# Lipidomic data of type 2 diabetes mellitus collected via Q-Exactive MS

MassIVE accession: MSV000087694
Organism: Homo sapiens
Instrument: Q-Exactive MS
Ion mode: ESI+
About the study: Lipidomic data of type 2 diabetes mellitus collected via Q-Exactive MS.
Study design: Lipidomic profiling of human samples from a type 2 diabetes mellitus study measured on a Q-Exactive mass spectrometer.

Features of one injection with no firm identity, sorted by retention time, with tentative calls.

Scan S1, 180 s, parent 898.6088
m/z 71.0862 intensiteit 188 = C5H11+ / m/z 73.0291 intensiteit 70 = C3H5O2+ / m/z 73.0654 intensiteit 33 / m/z 85.1017 intensiteit 101 = C6H13+ / m/z 87.0446 intensiteit 246 = C4H7O2+ / m/z 89.0602 intensiteit 999 = C4H9O2+ / m/z 92.0204 intensiteit 28 / m/z 93.0703 intensiteit 26 / m/z 101.0601 intensiteit 45 = C5H9O2+ / m/z 101.0967 intensiteit 35 / m/z 103.0759 intensiteit 126 = C5H11O2+ / m/z 104.1071 intensiteit 39 / m/z 121.0649 intensiteit 42 = C8H9O+ / m/z 133.0858 intensiteit 428 = C6H13O3+ / m/z 135.0807 intensiteit 41 = C9H11O+ / m/z 145.1226 intensiteit 25 / m/z 147.0804 intensiteit 31 / m/z 147.1012 intensiteit 38 / m/z 149.0963 intensiteit 34 / m/z 159.1383 intensiteit 30 / m/z 175.0967 intensiteit 27 / m/z 177.1120 intensiteit 126 = C8H17O4+ / m/z 203.1636 intensiteit 28 / m/z 247.2047 intensiteit 79 / m/z 261.1435 intensiteit 22 / m/z 291.2311 intensiteit 89 / m/z 881.5737 intensiteit 90 / m/z 898.6143 intensiteit 436 = C45H88NO16+ precursor
What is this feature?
[M+NH4]+ of C45H84O16; a weak lead is CCCCCCCCCc1ccc(OCCOCCOCCOCCOCCOCCOCCOCCOCCOCCOCCOCCOCCOCCOCCO)cc1 or something close to it.
Ranked candidates for C45H84O16 [M+NH4]+: CCCCCCCCCc1ccc(OCCOCCOCCOCCOCCOCCOCCOCCOCCOCCOCCOCCOCCOCCOCCO)cc1, p=38%; CCCCCCCCCc1ccccc1OCCOCCOCCOCCOCCOCCOCCOCCOCCOCCOCCOCCOCCOCCOCCO, p=6%; CCC(C)CCC(CC)c1ccc(OCCOCCOCCOCCOCCOCCOCCOCCOCCOCCOCCOCCOCCOCCOCCO)cc1, p=4%; CCCCCCC(C)(C)c1ccc(OCCOCCOCCOCCOCCOCCOCCOCCOCCOCCOCCOCCOCCOCCOCCO)cc1, p=4%; CCCCCC(C)(CC)c1ccc(OCCOCCOCCOCCOCCOCCOCCOCCOCCOCCOCCOCCOCCOCCOCCO)cc1, p=3%; not listed, p=45%

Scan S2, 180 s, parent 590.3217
m/z 59.0282 intensiteit 20 / m/z 60.0816 intensiteit 30 / m/z 67.0549 intensiteit 22 / m/z 71.0736 intensiteit 22 / m/z 86.0970 intensiteit 185 = C5H12N+ / m/z 91.0547 intensiteit 24 / m/z 93.0703 intensiteit 20 / m/z 104.1074 intensiteit 999 = C5H14NO+ / m/z 146.9816 intensiteit 200 = C2H5NaO4P+ / m/z 184.0732 intensiteit 67 / m/z 407.2564 intensiteit 35 / m/z 531.2482 intensiteit 431 = C27H41NaO7P+ (C3H9N lost) / m/z 532.2515 intensiteit 47 / m/z 590.3229 intensiteit 401 = C30H50NNaO7P+ precursor
Identity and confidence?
Tentatively the lipid LPC 22:6 (C30H50NO7P, [M+Na]+).

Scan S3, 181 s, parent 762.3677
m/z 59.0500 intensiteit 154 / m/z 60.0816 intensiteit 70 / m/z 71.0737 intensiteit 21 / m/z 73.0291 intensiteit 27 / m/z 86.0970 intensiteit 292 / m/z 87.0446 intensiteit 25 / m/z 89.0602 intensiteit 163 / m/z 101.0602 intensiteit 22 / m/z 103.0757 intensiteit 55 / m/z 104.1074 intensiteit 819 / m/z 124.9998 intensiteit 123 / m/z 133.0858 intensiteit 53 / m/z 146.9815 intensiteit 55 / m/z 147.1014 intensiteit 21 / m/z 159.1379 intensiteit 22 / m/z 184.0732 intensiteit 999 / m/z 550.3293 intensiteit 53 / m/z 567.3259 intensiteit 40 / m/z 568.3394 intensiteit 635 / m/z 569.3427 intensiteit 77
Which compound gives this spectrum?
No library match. No confident formula. By mass alone: 104.1074 C5H14NO+, 103.0757 C5H11O2+, 89.0602 C4H9O2+, 86.0970 C5H12N+. Often a marker: 104.1074 (choline), 89.0602 (polyethylene glycol unit); isomers are possible.

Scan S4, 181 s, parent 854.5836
m/z 71.0862 intensiteit 290 = C5H11+ / m/z 73.0293 intensiteit 30 / m/z 73.0656 intensiteit 46 = C4H9O+ / m/z 85.1017 intensiteit 190 = C6H13+ / m/z 86.0968 intensiteit 20 / m/z 87.0446 intensiteit 282 = C4H7O2+ / m/z 89.0602 intensiteit 999 = C4H9O2+ / m/z 91.0547 intensiteit 56 = C7H7+ / m/z 92.0238 intensiteit 33 / m/z 101.0600 intensiteit 21 / m/z 103.0759 intensiteit 25 / m/z 117.0913 intensiteit 20 / m/z 121.0654 intensiteit 119 = C8H9O+ / m/z 131.0704 intensiteit 72 = C6H11O3+ / m/z 133.0860 intensiteit 463 = C6H13O3+ / m/z 135.0803 intensiteit 23 / m/z 146.9818 intensiteit 27 / m/z 147.0802 intensiteit 85 = C10H11O+ / m/z 149.0958 intensiteit 54 = C10H13O+ / m/z 165.0912 intensiteit 30 / m/z 175.0960 intensiteit 52 = C8H15O4+ / m/z 177.1122 intensiteit 132 = C8H17O4+ / m/z 247.2055 intensiteit 203 = C17H27O+ / m/z 291.2325 intensiteit 154 = C19H31O2+ / m/z 837.5569 intensiteit 95 = C43H81O15+ (NH3 lost) / m/z 854.5825 intensiteit 446 = C43H84NO15+ precursor
Annotation?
[M+NH4]+ of C43H80O15; a weak lead is CCCCCCCCCc1ccc(OCCOCCOCCOCCOCCOCCOCCOCCOCCOCCOCCOCCOCCOCCO)cc1 or something close to it.
Ranked candidates for C43H80O15 [M+NH4]+: CCCCCCCCCc1ccc(OCCOCCOCCOCCOCCOCCOCCOCCOCCOCCOCCOCCOCCOCCO)cc1, p=33%; CCC(C)CCC(CC)c1ccc(OCCOCCOCCOCCOCCOCCOCCOCCOCCOCCOCCOCCOCCOCCO)cc1, p=6%; CCCCCCC(C)(C)c1ccc(OCCOCCOCCOCCOCCOCCOCCOCCOCCOCCOCCOCCOCCOCCO)cc1, p=4%; not listed, p=57%

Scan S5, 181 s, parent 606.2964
m/z 59.0499 intensiteit 39 / m/z 60.0816 intensiteit 27 / m/z 71.0736 intensiteit 23 / m/z 86.0971 intensiteit 201 = C5H12N+ / m/z 89.0603 intensiteit 38 / m/z 92.0219 intensiteit 122 / m/z 104.1074 intensiteit 999 = C5H14NO+ / m/z 133.0859 intensiteit 21 / m/z 217.0176 intensiteit 111 / m/z 367.1682 intensiteit 75 / m/z 423.1924 intensiteit 23 / m/z 515.3207 intensiteit 21 / m/z 547.2205 intensiteit 220 / m/z 606.2953 intensiteit 393 = C30H50KNO7P+ precursor
What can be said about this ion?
Ion formula probably C30H50KNO7P+. Another ion of the same compound would help confirm this.

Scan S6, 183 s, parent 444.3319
m/z 57.0707 intensiteit 441 = C4H9+ (piece *C(C)(C)C) / m/z 87.0446 intensiteit 44 = C4H7O2+ / m/z 89.0602 intensiteit 911 / m/z 91.0546 intensiteit 20 / m/z 93.0705 intensiteit 74 = C7H9+ / m/z 119.0494 intensiteit 21 / m/z 121.0649 intensiteit 733 = C8H9O+ / m/z 133.0859 intensiteit 467 / m/z 147.0803 intensiteit 124 = C10H11O+ / m/z 149.0962 intensiteit 34 / m/z 165.0909 intensiteit 364 = C10H13O2+ / m/z 177.1120 intensiteit 68 / m/z 209.1171 intensiteit 143 = C12H17O3+ / m/z 233.1897 intensiteit 164 = C16H25O+ (piece *CCOc1ccc(C(C)(C)CC(C)(C)C)cc1) / m/z 277.2161 intensiteit 184 / m/z 315.1800 intensiteit 908 = C16H27O6+ (piece *c1ccc(OCCOCCOCCOCCOCCO)cc1) / m/z 316.1834 intensiteit 64 / m/z 427.3051 intensiteit 999 = C24H43O6+ (NH3 lost) / m/z 428.3087 intensiteit 132 / m/z 444.3317 intensiteit 222 = C24H46NO6+ precursor
What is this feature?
[M+NH4]+ of C24H42O6, probably CC(C)(C)CC(C)(C)c1ccc(OCCOCCOCCOCCOCCO)cc1. Class: Benzene and substituted derivatives.
Ranked candidates for C24H42O6 [M+NH4]+: CC(C)(C)CC(C)(C)c1ccc(OCCOCCOCCOCCOCCO)cc1, p=77%; not listed, p=23%

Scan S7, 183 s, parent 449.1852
m/z 55.0550 intensiteit 32 / m/z 57.0707 intensiteit 77 = C4H9+ / m/z 67.0549 intensiteit 41 = C5H7+ / m/z 71.0499 intensiteit 30 / m/z 75.0000 intensiteit 44 / m/z 83.0497 intensiteit 492 = C5H7O+ / m/z 97.0053 intensiteit 145 = CH6O3P+ / m/z 98.9847 intensiteit 24 / m/z 117.0102 intensiteit 999 / m/z 135.0205 intensiteit 24 / m/z 147.0204 intensiteit 273 = C5H8O3P+ / m/z 147.0805 intensiteit 29 / m/z 147.1168 intensiteit 42 = C11H15+ / m/z 149.0235 intensiteit 22 / m/z 149.0362 intensiteit 84 = C5H10O3P+ / m/z 159.0202 intensiteit 83 = C6H8O3P+ / m/z 165.0309 intensiteit 240 = C5H10O4P+ / m/z 179.0465 intensiteit 54 = C6H12O4P+ / m/z 197.0570 intensiteit 28 / m/z 210.9928 intensiteit 21 / m/z 211.0509 intensiteit 28 / m/z 213.0075 intensiteit 69 = C5H11O5P2+ / m/z 215.0833 intensiteit 24 / m/z 243.0179 intensiteit 611 / m/z 361.0954 intensiteit 35 / m/z 417.1584 intensiteit 112 / m/z 449.1851 intensiteit 367 = C20H35O7P2+ precursor
What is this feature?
Ion formula probably C20H35O7P2+.

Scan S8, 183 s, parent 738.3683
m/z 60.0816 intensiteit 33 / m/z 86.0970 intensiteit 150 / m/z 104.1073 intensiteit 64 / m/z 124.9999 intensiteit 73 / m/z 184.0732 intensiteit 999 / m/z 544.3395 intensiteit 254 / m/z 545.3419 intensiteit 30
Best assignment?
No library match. No confident formula. By mass alone: 104.1073 C5H14NO+, 86.0970 C5H12N+.

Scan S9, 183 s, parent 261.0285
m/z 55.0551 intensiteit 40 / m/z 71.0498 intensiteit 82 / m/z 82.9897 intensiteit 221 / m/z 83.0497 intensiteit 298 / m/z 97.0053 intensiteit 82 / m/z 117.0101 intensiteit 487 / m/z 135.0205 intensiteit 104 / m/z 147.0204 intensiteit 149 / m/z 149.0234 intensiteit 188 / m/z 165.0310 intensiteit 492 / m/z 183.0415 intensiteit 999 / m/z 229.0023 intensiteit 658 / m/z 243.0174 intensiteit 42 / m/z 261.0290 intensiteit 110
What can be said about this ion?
Likely calcium adduct ion: CaC8H13O7+.

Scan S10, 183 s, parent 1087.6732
m/z 86.0970 intensiteit 211 = C5H12N+ / m/z 89.0602 intensiteit 41 / m/z 104.1074 intensiteit 148 = C5H14NO+ / m/z 124.9998 intensiteit 98 = C2H6O4P+ / m/z 146.9817 intensiteit 102 / m/z 184.0732 intensiteit 999 = C5H15NO4P+ / m/z 507.2476 intensiteit 20 / m/z 542.3201 intensiteit 29 / m/z 543.3241 intensiteit 26 / m/z 544.3391 intensiteit 157 / m/z 566.3221 intensiteit 28 / m/z 567.3250 intensiteit 30 / m/z 568.3391 intensiteit 30 / m/z 1087.6696 intensiteit 250 = C56H101N2O14P2+ precursor
What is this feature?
Ion formula probably C56H101N2O14P2+. This scan alone may not settle the call.

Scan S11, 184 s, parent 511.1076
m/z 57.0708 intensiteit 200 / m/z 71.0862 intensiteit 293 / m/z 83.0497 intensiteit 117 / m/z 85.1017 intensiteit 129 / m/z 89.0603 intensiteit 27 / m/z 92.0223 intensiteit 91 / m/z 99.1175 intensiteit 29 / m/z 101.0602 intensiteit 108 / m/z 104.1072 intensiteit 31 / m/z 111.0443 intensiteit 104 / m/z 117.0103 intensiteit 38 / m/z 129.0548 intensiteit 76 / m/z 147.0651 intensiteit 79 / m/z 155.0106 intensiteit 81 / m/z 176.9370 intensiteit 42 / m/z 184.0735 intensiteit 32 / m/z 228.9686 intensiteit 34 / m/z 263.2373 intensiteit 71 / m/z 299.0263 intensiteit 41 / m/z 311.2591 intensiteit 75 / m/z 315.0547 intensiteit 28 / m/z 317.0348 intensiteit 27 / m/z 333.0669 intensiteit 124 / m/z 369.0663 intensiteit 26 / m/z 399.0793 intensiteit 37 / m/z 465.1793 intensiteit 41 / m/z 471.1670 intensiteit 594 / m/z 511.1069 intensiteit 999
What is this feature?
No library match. No confident formula. By mass alone: 129.0548 C6H9O3+, 111.0443 C6H7O2+, 104.1072 C5H14NO+, 101.0602 C5H9O2+, 85.1017 C6H13+, 83.0497 C5H7O+, 71.0862 C5H11+.

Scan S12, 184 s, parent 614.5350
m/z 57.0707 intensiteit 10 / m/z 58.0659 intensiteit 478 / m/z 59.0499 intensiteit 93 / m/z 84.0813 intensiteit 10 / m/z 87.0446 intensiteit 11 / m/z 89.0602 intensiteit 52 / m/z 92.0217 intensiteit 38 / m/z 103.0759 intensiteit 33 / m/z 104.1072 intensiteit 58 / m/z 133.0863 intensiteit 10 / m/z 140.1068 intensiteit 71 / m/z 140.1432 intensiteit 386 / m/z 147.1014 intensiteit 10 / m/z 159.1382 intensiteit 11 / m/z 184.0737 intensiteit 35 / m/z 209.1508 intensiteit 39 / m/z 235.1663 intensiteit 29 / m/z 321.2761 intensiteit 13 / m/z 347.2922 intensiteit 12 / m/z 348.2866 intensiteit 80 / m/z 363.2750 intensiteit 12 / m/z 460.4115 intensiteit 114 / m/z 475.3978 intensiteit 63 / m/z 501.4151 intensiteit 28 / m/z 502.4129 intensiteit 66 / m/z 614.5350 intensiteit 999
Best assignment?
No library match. No confident formula. By mass alone: 140.1432 C9H18N+, 104.1072 C5H14NO+, 103.0759 C5H11O2+, 89.0602 C4H9O2+.

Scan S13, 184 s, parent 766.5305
m/z 57.0707 intensiteit 96 = C4H9+ / m/z 59.0500 intensiteit 164 = C3H7O+ / m/z 71.0862 intensiteit 260 = C5H11+ / m/z 73.0291 intensiteit 38 / m/z 73.0656 intensiteit 37 / m/z 85.1017 intensiteit 134 = C6H13+ / m/z 87.0446 intensiteit 182 = C4H7O2+ / m/z 89.0602 intensiteit 999 = C4H9O2+ / m/z 91.0548 intensiteit 42 = C7H7+ / m/z 92.0226 intensiteit 39 / m/z 101.0601 intensiteit 36 / m/z 103.0758 intensiteit 56 = C5H11O2+ / m/z 121.0649 intensiteit 105 = C8H9O+ / m/z 131.0702 intensiteit 64 = C6H11O3+ / m/z 133.0860 intensiteit 411 = C6H13O3+ / m/z 135.0802 intensiteit 52 = C9H11O+ / m/z 147.0803 intensiteit 82 = C10H11O+ / m/z 147.1015 intensiteit 40 / m/z 149.0963 intensiteit 41 = C10H13O+ / m/z 163.1123 intensiteit 34 / m/z 165.0912 intensiteit 40 / m/z 175.0964 intensiteit 37 / m/z 177.1122 intensiteit 125 = C8H17O4+ / m/z 247.2056 intensiteit 158 = C17H27O+ / m/z 291.2314 intensiteit 167 / m/z 335.2584 intensiteit 36 / m/z 749.5033 intensiteit 160 / m/z 766.5303 intensiteit 449 = C39H76NO13+ precursor
What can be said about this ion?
[M+NH4]+ of C39H72O13; a weak lead is CCCCCCCCCc1ccc(OCCOCCOCCOCCOCCOCCOCCOCCOCCOCCOCCOCCO)cc1 or something close to it.
Ranked candidates for C39H72O13 [M+NH4]+: CCCCCCCCCc1ccc(OCCOCCOCCOCCOCCOCCOCCOCCOCCOCCOCCOCCO)cc1, p=33%; CCCCCCC(C)(C)c1ccc(OCCOCCOCCOCCOCCOCCOCCOCCOCCOCCOCCOCCO)cc1, p=4%; not listed, p=63%

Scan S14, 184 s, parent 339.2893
m/z 57.0708 intensiteit 72 = C4H9+ / m/z 67.0549 intensiteit 184 = C5H7+ / m/z 69.0706 intensiteit 575 = C5H9+ / m/z 81.0706 intensiteit 305 = C6H9+ / m/z 83.0863 intensiteit 361 = C6H11+ / m/z 85.0654 intensiteit 69 = C5H9O+ / m/z 92.0197 intensiteit 72 / m/z 95.0860 intensiteit 639 = C7H11+ / m/z 97.1016 intensiteit 216 = C7H13+ / m/z 107.0859 intensiteit 241 = C8H11+ / m/z 109.1015 intensiteit 868 = C8H13+ / m/z 111.0803 intensiteit 202 = C7H11O+ / m/z 111.1168 intensiteit 103 = C8H15+ / m/z 119.0854 intensiteit 77 = C9H11+ / m/z 121.1012 intensiteit 307 = C9H13+ / m/z 123.1168 intensiteit 366 = C9H15+ / m/z 135.1170 intensiteit 105 = C10H15+ / m/z 137.0961 intensiteit 264 = C9H13O+ / m/z 137.1328 intensiteit 165 = C10H17+ / m/z 139.1115 intensiteit 103 = C9H15O+ / m/z 149.1323 intensiteit 248 = C11H17+ (C10H22O3 lost) / m/z 151.1478 intensiteit 338 = C11H19+ (C10H20O3 lost) / m/z 163.1476 intensiteit 155 / m/z 179.1428 intensiteit 94 = C12H19O+ (C9H20O2 lost) / m/z 283.1456 intensiteit 71 / m/z 303.2680 intensiteit 99 / m/z 321.2785 intensiteit 999 / m/z 339.2890 intensiteit 491 = C21H39O3+ precursor
Which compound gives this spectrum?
C21H39O3+; most likely C21H38O3 as [M+H]+. No structure assigned.

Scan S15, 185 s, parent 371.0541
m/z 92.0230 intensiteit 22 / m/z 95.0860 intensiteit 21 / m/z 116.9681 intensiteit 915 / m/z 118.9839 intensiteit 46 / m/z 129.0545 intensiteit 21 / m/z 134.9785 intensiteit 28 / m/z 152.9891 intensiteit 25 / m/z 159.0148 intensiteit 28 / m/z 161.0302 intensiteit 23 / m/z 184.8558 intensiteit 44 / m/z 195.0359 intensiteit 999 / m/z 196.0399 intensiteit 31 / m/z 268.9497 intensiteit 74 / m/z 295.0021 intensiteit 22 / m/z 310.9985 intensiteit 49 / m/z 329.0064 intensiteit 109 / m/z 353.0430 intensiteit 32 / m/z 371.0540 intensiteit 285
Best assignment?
Likely metal adduct ion.

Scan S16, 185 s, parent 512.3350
m/z 56.9267 intensiteit 22 / m/z 57.0707 intensiteit 34 / m/z 59.0499 intensiteit 26 / m/z 60.0816 intensiteit 69 = C3H10N+ / m/z 71.0863 intensiteit 50 = C5H11+ / m/z 85.1016 intensiteit 25 / m/z 86.0970 intensiteit 255 = C5H12N+ / m/z 104.1073 intensiteit 634 = C5H14NO+ / m/z 124.9998 intensiteit 116 = C2H6O4P+ / m/z 184.0732 intensiteit 999 = C5H15NO4P+ / m/z 185.0767 intensiteit 23 / m/z 471.1667 intensiteit 572 / m/z 472.1705 intensiteit 79 / m/z 494.3232 intensiteit 45 / m/z 512.3344 intensiteit 497 = C24H51NO8P+ precursor
Identity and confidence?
Tentatively the lipid LPC 16:0;O (C24H50NO8P, [M+H]+).

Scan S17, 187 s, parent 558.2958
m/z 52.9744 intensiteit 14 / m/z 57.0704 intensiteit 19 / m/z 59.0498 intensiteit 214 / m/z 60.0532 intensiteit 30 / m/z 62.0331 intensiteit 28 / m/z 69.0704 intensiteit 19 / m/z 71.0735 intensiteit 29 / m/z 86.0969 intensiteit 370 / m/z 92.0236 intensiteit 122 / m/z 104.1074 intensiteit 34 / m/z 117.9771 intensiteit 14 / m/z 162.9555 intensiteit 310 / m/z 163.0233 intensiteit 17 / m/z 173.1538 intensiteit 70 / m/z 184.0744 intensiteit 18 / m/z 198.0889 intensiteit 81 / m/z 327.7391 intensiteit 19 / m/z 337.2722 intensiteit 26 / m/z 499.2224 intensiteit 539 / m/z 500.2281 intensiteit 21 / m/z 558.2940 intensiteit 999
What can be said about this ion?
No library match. Candidate ion formulas, none certain: C29H46NNaO6P+, score 0.08. By mass alone: 173.1538 C10H21O2+, 104.1074 C5H14NO+, 86.0969 C5H12N+, 59.0498 C3H7O+.

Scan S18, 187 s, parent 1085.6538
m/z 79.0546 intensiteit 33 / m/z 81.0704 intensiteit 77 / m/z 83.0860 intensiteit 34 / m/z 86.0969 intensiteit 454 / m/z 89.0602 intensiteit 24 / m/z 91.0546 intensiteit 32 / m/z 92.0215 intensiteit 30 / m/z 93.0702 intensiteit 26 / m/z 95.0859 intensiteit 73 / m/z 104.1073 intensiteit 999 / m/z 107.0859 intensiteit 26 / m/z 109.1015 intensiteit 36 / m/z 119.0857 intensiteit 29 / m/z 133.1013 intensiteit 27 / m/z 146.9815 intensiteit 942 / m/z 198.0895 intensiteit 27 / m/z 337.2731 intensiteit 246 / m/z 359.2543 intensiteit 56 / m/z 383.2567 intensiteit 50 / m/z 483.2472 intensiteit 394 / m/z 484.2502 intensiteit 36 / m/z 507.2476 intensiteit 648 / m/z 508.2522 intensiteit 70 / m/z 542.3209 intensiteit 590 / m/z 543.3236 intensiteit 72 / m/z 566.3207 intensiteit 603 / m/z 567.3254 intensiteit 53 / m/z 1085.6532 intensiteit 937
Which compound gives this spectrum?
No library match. No confident formula. By mass alone: 104.1073 C5H14NO+, 95.0859 C7H11+, 86.0969 C5H12N+, 81.0704 C6H9+. Often a marker: 104.1073 (choline); isomers are possible.

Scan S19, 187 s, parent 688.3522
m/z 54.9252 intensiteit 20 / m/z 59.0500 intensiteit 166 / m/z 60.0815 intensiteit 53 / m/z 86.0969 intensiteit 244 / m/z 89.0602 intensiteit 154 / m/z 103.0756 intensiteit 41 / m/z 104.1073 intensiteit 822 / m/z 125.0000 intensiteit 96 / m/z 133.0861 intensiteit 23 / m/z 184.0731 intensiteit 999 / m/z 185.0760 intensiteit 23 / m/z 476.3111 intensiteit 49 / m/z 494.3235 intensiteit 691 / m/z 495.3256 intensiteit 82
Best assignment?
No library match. No confident formula. By mass alone: 104.1073 C5H14NO+, 89.0602 C4H9O2+, 86.0969 C5H12N+, 60.0815 C3H10N+. Often a marker: 104.1073 (choline), 89.0602 (polyethylene glycol unit); isomers are possible.
